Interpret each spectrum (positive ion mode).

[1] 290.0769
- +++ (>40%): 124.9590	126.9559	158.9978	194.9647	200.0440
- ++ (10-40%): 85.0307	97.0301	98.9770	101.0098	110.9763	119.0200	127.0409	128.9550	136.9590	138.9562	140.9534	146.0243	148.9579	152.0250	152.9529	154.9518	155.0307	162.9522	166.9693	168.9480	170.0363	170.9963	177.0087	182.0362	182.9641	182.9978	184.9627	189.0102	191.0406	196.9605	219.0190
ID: Reads as metal adduct ion. Estimated probability 0.60. tR 0.2 min.

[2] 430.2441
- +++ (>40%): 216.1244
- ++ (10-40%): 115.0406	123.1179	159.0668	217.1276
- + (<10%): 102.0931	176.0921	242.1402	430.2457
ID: [M+H]+ of C21H35NO8, probably COC(=O)CCC(=O)OCCN1C(C)(C)CC(OC(=O)CCC(=O)OC)CC1(C)C. Class: Carboxylic acids and derivatives. Estimated probability 0.78. tR 3.4 min.
Peak formulas, by exact mass: 102.0931 = C5H12NO+; 115.0406 = C5H7O3+ from *C(=O)CCC(=O)OC; 123.1179 = C9H15+; 159.0668 = C7H11O4+ from *CCOC(=O)CCC(=O)OC; 176.0921 = C7H14NO4+; 216.1244 = C10H18NO4+; 242.1402 = C12H20NO4+; 430.2457 = precursor
Possible structures for C21H35NO8 [M+H]+ (probability): COC(=O)CCC(=O)OCCN1C(C)(C)CC(OC(=O)CCC(=O)OC)CC1(C)C, p=0.78; something else, p=0.22

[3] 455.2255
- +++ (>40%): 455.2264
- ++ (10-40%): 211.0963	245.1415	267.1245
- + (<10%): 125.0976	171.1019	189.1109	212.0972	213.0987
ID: Ion formula probably C21H36NaO9+. tR 4.8 min.
Peak formulas, by exact mass: 125.0976 = C8H13O+; 171.1019 = C9H15O3+; 189.1109 = C9H17O4+; 245.1415 = C12H21O5+; 267.1245 = C14H19O5+; 455.2264 = precursor

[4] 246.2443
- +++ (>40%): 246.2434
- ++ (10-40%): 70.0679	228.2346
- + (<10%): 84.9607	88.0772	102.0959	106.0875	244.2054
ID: Composition C14H32NO2+; not identified further. A better scan would help confirm this. Estimated probability 0.97. tR 4.5 min.
Peak formulas, by exact mass: 88.0772 = C4H10NO+; 106.0875 = C4H12NO2+; 228.2346 = C14H30NO+; 246.2434 = precursor
Possible structures (probability): Myristic acid, CCCCCCCCCCCCCC(=O)O as [M+NH4]+, p=0.30; CCCCCCCCCCOCC(O)CNC as [M+H]+ (in silico), p=0.04; something else, p=0.66

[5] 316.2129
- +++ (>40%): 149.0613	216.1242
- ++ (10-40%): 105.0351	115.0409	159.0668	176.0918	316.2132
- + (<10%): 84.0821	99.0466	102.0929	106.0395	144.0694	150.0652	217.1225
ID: [M+H]+ of C16H29NO5; a weak lead is COC(=O)CCC(=O)OCCN1C(C)(C)CC(O)CC1(C)C or something close to it. Estimated probability 0.52. tR 1.8 min.
Peak formulas, by exact mass: 84.0821 = C5H10N+; 102.0929 = C5H12NO+; 105.0351 = C7H5O+; 115.0409 = C5H7O3+; 149.0613 = C9H9O2+; 159.0668 = C7H11O4+; 176.0918 = C7H14NO4+; 216.1242 = C10H18NO4+; 217.1225 = C14H17O2+; 316.2132 = precursor
Possible structures for C16H29NO5 [M+H]+ (probability): COC(=O)CCC(=O)OCCN1C(C)(C)CC(O)CC1(C)C, p=0.41; C=C(CC(=O)OC)OOCCN1C(C)(C)CC(O)CC1(C)C, p=0.07; COC(=O)CCC(=O)OCCN1C(C)(C)CCC(O)C1(C)C, p=0.05; something else, p=0.47

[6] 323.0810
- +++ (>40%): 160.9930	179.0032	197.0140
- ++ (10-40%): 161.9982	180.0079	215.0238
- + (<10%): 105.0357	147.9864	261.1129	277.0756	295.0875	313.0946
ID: Reads as metal adduct ion. Estimated probability 0.71. tR 4.6 min.

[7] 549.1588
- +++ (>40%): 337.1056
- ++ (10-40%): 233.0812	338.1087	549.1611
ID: [M+Na]+ of C24H30O13; a weak lead is COc1cc(C(=O)OCC2OC(Oc3cc(OC)c(OC)c(OC)c3)C(O)C(O)C2O)cc(OC)c1O or something close to it. Class: Tannins. Another ion of the same compound would help confirm this. Estimated probability 0.52. tR 3.7 min.
Peak formulas, by exact mass: 337.1056 = C18H18NaO5+; 549.1611 = precursor

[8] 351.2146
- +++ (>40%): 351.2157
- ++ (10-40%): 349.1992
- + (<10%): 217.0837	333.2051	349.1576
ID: Ion formula probably C18H32NaO5+. A better scan would help confirm this. tR 4.2 min.

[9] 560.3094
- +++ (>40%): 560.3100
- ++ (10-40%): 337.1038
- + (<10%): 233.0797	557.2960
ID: Composition C27H46NO11+; not identified further. A better scan would help confirm this. Estimated probability 0.93. tR 4.0 min.
Peak formulas, by exact mass: 233.0797 = C13H13O4+; 560.3100 = precursor

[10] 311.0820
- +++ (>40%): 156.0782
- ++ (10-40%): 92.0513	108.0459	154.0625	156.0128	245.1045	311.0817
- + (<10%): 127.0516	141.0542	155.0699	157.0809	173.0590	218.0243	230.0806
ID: [M+H]+ of C12H14N4O4S, probably Sulfadimethoxine, COc1cc(NS(=O)(=O)c2ccc(N)cc2)nc(OC)n1. Class: Benzene and substituted derivatives. Estimated probability 0.79. tR 3.9 min.
Peak formulas, by exact mass: 108.0459 = C6H6NO+; 127.0516 = C5H7N2O2+; 141.0542 = C7H9O3+; 155.0699 = C8H11O3+; 156.0128 = C6H6NO2S+ from *S(=O)(=O)c1ccc(N)cc1; 156.0782 = C6H10N3O2+ from *Nc1cc(OC)nc(OC)n1; 218.0243 = C6H8N3O4S+ from *S(=O)(=O)Nc1cc(OC)nc(OC)n1; 245.1045 = C12H13N4O2+; 311.0817 = precursor
Possible structures for C12H14N4O4S [M+H]+ (probability): Sulfadimethoxine, COc1cc(NS(=O)(=O)c2ccc(N)cc2)nc(OC)n1, p=0.79; sulphamoprine, COc1cc(OC)nc(NS(=O)(=O)c2ccc(N)cc2)n1, p=0.09; Sulfadoxine, COc1ncnc(NS(=O)(=O)c2ccc(N)cc2)c1OC, p=0.05; something else, p=0.07

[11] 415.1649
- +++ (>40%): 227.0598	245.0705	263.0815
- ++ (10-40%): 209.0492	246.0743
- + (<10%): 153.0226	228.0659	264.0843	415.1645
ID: Reads as metal adduct ion. A better scan would help confirm this. Estimated probability 0.77. tR 3.6 min.

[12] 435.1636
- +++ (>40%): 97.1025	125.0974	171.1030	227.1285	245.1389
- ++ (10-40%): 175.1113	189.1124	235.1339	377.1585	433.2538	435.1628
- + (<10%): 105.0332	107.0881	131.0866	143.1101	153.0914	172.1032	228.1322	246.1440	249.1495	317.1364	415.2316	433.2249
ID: Ion formula probably C20H28NaO9+. A better scan would help confirm this. Estimated probability 0.74. tR 4.8 min.
Peak formulas, by exact mass: 97.1025 = C7H13+; 105.0332 = C7H5O+; 125.0974 = C8H13O+; 131.0866 = C10H11+; 153.0914 = C9H13O2+; 171.1030 = C9H15O3+; 189.1124 = C9H17O4+; 227.1285 = C12H19O4+; 235.1339 = C14H19O3+; 435.1628 = precursor

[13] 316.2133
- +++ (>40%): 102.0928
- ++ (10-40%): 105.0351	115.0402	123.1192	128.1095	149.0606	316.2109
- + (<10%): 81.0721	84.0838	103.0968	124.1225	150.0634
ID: A weak lead: CAR 9:1;O, C16H29NO5, [M+H]+. A better scan would help confirm this. Estimated probability 0.64. tR 2.5 min.
Peak formulas, by exact mass: 102.0928 = C5H12NO+; 105.0351 = C7H5O+; 115.0402 = C5H7O3+; 149.0606 = C9H9O2+; 316.2109 = precursor

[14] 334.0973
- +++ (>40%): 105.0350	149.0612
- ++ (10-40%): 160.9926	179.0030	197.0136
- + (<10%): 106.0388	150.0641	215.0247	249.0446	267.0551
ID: Unassigned. tR 6.0 min.

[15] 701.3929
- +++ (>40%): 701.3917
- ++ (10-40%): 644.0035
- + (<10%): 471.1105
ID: Composition C30H62NaO16+; not identified further. Another ion of the same compound would help confirm this. tR 3.5 min.

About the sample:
Acquired on: maXis
Run type: blank
Method: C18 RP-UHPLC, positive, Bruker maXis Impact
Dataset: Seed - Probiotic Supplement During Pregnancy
